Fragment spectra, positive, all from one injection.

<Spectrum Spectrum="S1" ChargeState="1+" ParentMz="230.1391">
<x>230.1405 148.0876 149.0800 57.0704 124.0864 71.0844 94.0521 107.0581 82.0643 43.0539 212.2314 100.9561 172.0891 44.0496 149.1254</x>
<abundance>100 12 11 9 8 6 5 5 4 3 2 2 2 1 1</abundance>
<annotation>"C12H16N5+ precursor" "C8H10N3+ (C4H6N2 lost)" "" "C4H9+" "C6H10N3+" "C5H11+" "C5H6N2+•" "" "C5H8N+" "C3H7+" "" "" "" "C2H6N+" ""</annotation>
</Spectrum>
Best ion formula, uncertain: C12H16N5+. This spectrum alone may not be enough to confirm it. (p = 0.83).

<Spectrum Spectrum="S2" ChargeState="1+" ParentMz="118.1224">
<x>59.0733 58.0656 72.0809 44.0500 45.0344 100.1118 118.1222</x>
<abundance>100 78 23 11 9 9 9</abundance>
<annotation>"" "C3H8N+ (C3H8O lost)" "C4H10N+ (C2H6O lost)" "C2H6N+ (C4H10O lost)" "C2H5O+ (C4H11N lost)" "C6H14N+ (H2O lost)" "C6H16NO+ precursor"</annotation>
</Spectrum>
[M+H]+ of C6H15NO, probably N,N-Diethylethanolamine, CCN(CC)CCO. (p = 0.85).
Ranked candidates for C6H15NO [M+H]+: N,N-Diethylethanolamine, CCN(CC)CCO, p=0.85; not listed, p=0.15

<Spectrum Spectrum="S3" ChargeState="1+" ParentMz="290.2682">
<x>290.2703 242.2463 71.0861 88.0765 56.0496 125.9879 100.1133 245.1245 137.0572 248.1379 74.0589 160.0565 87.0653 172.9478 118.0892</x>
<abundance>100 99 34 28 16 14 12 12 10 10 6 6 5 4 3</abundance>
<annotation>"C16H36NO3+ precursor" "C15H32NO+ (CH4O2 lost)" "C5H11+" "C4H10NO+" "C3H6N+" "" "" "" "" "" "C3H8NO+" "" "" "" ""</annotation>
</Spectrum>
Best ion formula, uncertain: C16H36NO3+. A better scan would help confirm this. (p = 0.81).
Ranked candidates for C16H35NO3 [M+H]+: N,N-bis(2-hydroxyethyl)dodecan-1-amine oxide, CCCCCCCCCCCC[N+]([O-])(CCO)CCO, p=0.39; not listed, p=0.61

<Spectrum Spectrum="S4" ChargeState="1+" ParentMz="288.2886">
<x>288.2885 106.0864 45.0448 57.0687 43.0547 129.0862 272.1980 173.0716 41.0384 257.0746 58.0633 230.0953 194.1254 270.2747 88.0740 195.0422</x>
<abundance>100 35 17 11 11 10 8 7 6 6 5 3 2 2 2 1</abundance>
<annotation>"C17H38NO2+ precursor" "C4H12NO2+" "" "C4H9+" "C3H7+" "" "" "" "C3H5+" "" "" "" "" "" "" ""</annotation>
</Spectrum>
Composition C17H38NO2+; not identified further. (p = 0.97).
Ranked candidates for C17H34O2 [M+NH4]+: Methyl hexadecanoate, CCCCCCCCCCCCCCCC(=O)OC, p=0.30; FA 17:0, CCCCCCCCCCCCCCCCC(=O)O, p=0.10; not listed, p=0.60

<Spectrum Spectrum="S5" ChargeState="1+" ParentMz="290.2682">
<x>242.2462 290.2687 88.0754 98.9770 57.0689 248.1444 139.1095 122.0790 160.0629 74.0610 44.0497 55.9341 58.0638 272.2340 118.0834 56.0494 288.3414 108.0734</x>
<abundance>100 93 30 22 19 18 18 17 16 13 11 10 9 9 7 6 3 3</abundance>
<annotation>"C15H32NO+ (CH4O2 lost)" "C16H36NO3+ precursor" "C4H10NO+" "" "C4H9+" "" "" "" "" "C3H8NO+" "C2H6N+" "" "" "" "" "C3H6N+" "" ""</annotation>
</Spectrum>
Best ion formula, uncertain: C16H36NO3+. This spectrum alone may not be enough to confirm it. (p = 0.64).
Ranked candidates for C16H35NO3 [M+H]+: N,N-bis(2-hydroxyethyl)dodecan-1-amine oxide, CCCCCCCCCCCC[N+]([O-])(CCO)CCO, p=0.35; not listed, p=0.65

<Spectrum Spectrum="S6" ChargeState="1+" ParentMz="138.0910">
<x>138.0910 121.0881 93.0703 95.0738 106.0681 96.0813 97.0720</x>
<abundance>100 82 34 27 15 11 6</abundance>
<annotation>"C8H12NO+ precursor" "C8H11N+•" "C7H9+ (CH3NO lost)" "" "" "C6H10N+ (C2H2O lost)" ""</annotation>
</Spectrum>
Likely formula C8H11NO ([M+H]+, ion C8H12NO+). (p = 0.71).
Ranked candidates: 2,4,6-Trimethylpyridine 1-oxide, Cc1cc(C)[n+]([O-])c(C)c1 as [M+H]+, p=0.25; 1-hydroxy-2,4,5-trimethylpyridin-1-ium, Cc1cc(C)[n+](O)cc1C as [M]+, p=0.13; 1-hydroxy-2,3,6-trimethylpyridin-1-ium, Cc1ccc(C)[n+](O)c1C as [M]+, p=0.09; 1-hydroxy-2,3,4-trimethylpyridin-1-ium, Cc1cc[n+](O)c(C)c1C as [M]+, p=0.07; 2,3,5-trimethyl-1-oxidopyridin-1-ium, Cc1cc(C)c(C)[n+]([O-])c1 as [M+H]+, p=0.04; not listed, p=0.42

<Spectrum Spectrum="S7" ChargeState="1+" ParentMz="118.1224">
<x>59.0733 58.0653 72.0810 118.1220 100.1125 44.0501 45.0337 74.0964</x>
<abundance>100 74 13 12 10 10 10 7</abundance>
<annotation>"" "C3H8N+ (C3H8O lost)" "C4H10N+ (C2H6O lost)" "C6H16NO+ precursor" "C6H14N+ (H2O lost)" "C2H6N+ (C4H10O lost)" "C2H5O+ (C4H11N lost)" "C4H12N+ (C2H4O lost)"</annotation>
</Spectrum>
[M+H]+ of C6H15NO, probably N,N-Diethylethanolamine, CCN(CC)CCO. (p = 0.85).
Ranked candidates for C6H15NO [M+H]+: N,N-Diethylethanolamine, CCN(CC)CCO, p=0.85; not listed, p=0.15

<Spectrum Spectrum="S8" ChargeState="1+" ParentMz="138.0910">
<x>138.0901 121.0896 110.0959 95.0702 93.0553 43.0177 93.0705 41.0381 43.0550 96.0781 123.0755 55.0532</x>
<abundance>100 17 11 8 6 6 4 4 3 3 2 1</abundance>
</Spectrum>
Composition C8H12NO+; not identified further.

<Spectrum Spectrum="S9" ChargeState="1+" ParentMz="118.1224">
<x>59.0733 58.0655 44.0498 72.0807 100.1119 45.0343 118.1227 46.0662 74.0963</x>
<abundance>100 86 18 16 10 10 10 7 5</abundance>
<annotation>"" "C3H8N+ (C3H8O lost)" "C2H6N+ (C4H10O lost)" "C4H10N+ (C2H6O lost)" "C6H14N+ (H2O lost)" "C2H5O+ (C4H11N lost)" "C6H16NO+ precursor" "" "C4H12N+ (C2H4O lost)"</annotation>
</Spectrum>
[M+H]+ of C6H15NO, probably N,N-Diethylethanolamine, CCN(CC)CCO. (p = 0.80).
Ranked candidates for C6H15NO [M+H]+: N,N-Diethylethanolamine, CCN(CC)CCO, p=0.80; not listed, p=0.20

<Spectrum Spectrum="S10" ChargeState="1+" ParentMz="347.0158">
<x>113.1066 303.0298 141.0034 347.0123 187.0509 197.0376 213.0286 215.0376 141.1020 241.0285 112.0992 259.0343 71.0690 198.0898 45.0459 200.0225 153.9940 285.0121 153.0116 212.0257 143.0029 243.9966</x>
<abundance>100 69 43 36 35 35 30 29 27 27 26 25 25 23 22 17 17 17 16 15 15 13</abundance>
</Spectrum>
Small ions: 113.1066 C6H13N2+. Formula: undetermined. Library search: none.

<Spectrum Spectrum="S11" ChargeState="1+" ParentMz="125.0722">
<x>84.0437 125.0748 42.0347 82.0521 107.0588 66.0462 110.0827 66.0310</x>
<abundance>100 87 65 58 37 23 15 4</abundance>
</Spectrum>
Small ions: 84.0437 C4H6NO+, 42.0347 C2H4N+. Formula: undetermined. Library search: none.

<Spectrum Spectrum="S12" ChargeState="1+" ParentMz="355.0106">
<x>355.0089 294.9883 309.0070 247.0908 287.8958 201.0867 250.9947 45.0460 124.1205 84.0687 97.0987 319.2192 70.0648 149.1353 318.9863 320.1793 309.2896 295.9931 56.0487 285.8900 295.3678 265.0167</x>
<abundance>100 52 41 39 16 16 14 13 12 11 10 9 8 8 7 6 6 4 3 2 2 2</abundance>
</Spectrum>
Mass differences fit CH2O2 to 309.0070, C2H4O2 to 294.9883. Small ions: 70.0648 C4H8N+, 56.0487 C3H6N+. Ranked ion formulas (unconfirmed): C14H16BrN2O2S+ (46% of fragment height). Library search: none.

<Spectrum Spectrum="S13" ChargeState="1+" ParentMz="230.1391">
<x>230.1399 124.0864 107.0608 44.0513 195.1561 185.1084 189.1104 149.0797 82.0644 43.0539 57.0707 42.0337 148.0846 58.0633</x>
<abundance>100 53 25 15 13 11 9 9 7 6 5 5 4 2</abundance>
<annotation>"C12H16N5+ precursor" "C6H10N3+" "C6H7N2+" "" "" "" "" "" "C5H8N+" "C3H7+" "C4H9+" "C2H4N+" "" ""</annotation>
</Spectrum>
Best ion formula, uncertain: C12H16N5+. This spectrum alone may not be enough to confirm it. (p = 0.72).

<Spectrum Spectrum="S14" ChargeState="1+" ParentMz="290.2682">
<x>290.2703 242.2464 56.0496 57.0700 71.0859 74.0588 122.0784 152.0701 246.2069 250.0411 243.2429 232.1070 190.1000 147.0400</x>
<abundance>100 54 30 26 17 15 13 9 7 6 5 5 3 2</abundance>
<annotation>"C16H36NO3+ precursor" "C15H32NO+ (CH4O2 lost)" "C3H6N+" "C4H9+" "C5H11+" "C3H8NO+" "" "" "C13H28NO3+ (C3H8 lost)" "" "" "" "" ""</annotation>
</Spectrum>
Tentatively N,N-bis(2-hydroxyethyl)dodecan-1-amine oxide, CCCCCCCCCCCC[N+]([O-])(CCO)CCO or a related isomer (C16H35NO3, [M+H]+). (p = 0.63).
Ranked candidates for C16H35NO3 [M+H]+: N,N-bis(2-hydroxyethyl)dodecan-1-amine oxide, CCCCCCCCCCCC[N+]([O-])(CCO)CCO, p=0.63; not listed, p=0.37

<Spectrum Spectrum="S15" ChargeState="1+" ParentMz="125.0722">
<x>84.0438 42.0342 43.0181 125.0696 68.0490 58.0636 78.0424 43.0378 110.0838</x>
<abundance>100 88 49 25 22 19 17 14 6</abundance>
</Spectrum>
Small ions: 84.0438 C4H6NO+, 68.0490 C4H6N+, 43.0181 C2H3O+, 42.0342 C2H4N+. Formula: undetermined. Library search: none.

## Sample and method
Organism: Homo sapiens
MS platform: 6545 Q-TOF LC/MS
Study: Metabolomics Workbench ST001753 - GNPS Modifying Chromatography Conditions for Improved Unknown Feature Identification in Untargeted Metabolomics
